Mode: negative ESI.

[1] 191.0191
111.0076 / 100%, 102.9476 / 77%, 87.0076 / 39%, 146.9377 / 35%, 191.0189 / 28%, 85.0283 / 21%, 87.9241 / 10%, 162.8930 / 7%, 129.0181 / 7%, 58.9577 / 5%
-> Likely Citric acid, O=C(O)CC(O)(CC(=O)O)C(=O)O (C6H8O7, [M-H]-). Likely class: Carboxylic acids and derivatives. Confidence 0.76. Observed at 2.8 min. CE 40.
Peak assignments: m/z 85.0283 C4H5O2- | m/z 87.0076 C3H3O3- | m/z 111.0076 C5H3O3- | m/z 129.0181 C5H5O4- | m/z 191.0189 C6H7O7- precursor
Structure candidates for C6H8O7 [M-H]-, most likely first: Citric acid, O=C(O)CC(O)(CC(=O)O)C(=O)O: 0.76 | none of these: 0.24

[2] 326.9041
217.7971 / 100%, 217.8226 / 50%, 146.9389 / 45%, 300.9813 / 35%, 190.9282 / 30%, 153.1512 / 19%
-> Likely inorganic or metal-containing ion. Confidence 0.65. Observed at 2.8 min. CE 40.

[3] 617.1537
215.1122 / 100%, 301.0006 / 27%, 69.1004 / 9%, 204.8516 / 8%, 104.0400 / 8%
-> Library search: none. Ranked ion formulas (unconfirmed): C37H24F3N2O2S-, score 0.22. Observed at 2.8 min. CE 40.

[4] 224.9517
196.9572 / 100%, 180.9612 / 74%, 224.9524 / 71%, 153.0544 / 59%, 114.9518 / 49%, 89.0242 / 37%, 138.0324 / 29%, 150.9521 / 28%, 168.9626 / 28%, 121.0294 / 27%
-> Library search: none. No confident formula. Losses from the precursor: CO2 to 180.9612. The spectrum may be mixed. Observed at 2.8 min. CE 40.

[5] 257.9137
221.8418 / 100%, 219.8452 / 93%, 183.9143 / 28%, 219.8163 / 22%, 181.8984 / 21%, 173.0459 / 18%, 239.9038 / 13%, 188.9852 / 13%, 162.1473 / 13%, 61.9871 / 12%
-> Likely inorganic or metal-containing ion. Confidence 0.80. The spectrum may be mixed. Observed at 2.8 min. CE 40.

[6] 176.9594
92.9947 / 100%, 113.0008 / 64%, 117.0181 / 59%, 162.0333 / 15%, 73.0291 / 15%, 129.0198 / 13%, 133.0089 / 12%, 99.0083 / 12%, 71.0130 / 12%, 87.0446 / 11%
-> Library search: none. No confident formula. The spectrum may be mixed. Observed at 2.8 min. CE 40.

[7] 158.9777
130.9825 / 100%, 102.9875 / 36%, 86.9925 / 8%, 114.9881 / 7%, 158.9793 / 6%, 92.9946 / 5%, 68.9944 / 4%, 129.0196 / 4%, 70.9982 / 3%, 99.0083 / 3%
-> Reads as magnesium adduct ion (MgC3H3O6-). Confidence 0.86. Observed at 2.8 min. CE 40.

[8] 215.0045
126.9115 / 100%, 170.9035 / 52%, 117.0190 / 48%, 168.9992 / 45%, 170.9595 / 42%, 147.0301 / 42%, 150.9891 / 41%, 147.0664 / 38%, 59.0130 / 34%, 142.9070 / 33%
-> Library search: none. No confident formula. The spectrum may be mixed. Observed at 2.8 min. CE 40.

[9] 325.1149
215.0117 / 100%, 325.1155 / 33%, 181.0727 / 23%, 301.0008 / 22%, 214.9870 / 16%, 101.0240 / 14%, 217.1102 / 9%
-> Ion formula probably C12H21O10-. This scan alone may not settle the call. Some main peaks are unassigned, so the spectrum may be mixed. Observed at 2.8 min. CE 40.

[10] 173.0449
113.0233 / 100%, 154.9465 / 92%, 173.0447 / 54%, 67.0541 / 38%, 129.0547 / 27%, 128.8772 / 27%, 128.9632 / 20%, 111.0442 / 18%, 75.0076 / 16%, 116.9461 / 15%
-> Ion formula probably C7H9O5-. Confidence 0.83. Observed at 2.8 min. CE 40.
Peak assignments: m/z 67.0541 C5H7- | m/z 75.0076 C2H3O3- | m/z 111.0442 C6H7O2- | m/z 113.0233 C5H5O3- | m/z 129.0547 C6H9O3- | m/z 173.0447 C7H9O5- precursor

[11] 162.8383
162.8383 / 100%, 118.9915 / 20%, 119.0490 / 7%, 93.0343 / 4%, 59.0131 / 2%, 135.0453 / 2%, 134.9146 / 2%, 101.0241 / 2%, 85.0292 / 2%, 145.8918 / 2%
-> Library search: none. No confident formula. Observed at 2.9 min. CE 40.

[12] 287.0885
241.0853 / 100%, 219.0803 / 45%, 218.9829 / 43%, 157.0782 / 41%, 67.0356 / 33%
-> Ion formula probably C11H15N2O7-. This scan alone may not settle the call. Observed at 2.9 min. CE 40.

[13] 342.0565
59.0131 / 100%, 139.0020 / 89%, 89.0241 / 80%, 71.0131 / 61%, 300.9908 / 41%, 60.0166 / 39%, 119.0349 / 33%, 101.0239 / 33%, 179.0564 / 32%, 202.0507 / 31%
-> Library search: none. No confident formula. The spectrum may be mixed. Observed at 2.9 min. CE 40.

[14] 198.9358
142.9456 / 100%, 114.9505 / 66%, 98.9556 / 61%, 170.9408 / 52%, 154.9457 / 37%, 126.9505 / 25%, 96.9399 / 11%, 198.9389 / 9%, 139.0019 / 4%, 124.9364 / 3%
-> Likely inorganic or metal-containing ion. Confidence 0.80. Observed at 2.9 min. CE 40.

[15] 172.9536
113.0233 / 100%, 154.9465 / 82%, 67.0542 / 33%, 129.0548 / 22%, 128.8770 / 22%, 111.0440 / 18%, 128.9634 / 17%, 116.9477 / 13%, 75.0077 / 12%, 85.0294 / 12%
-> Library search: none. No confident formula. The spectrum may be mixed. Observed at 2.9 min. CE 40.

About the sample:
Organism: Triticum aestivum
Instrument: Thermo Q Exactive HF-X Orbitrap
Strain: Zhengmai 7698
Extract: 80% methanol
Material: grain
Method: negative polarity, C18
Sample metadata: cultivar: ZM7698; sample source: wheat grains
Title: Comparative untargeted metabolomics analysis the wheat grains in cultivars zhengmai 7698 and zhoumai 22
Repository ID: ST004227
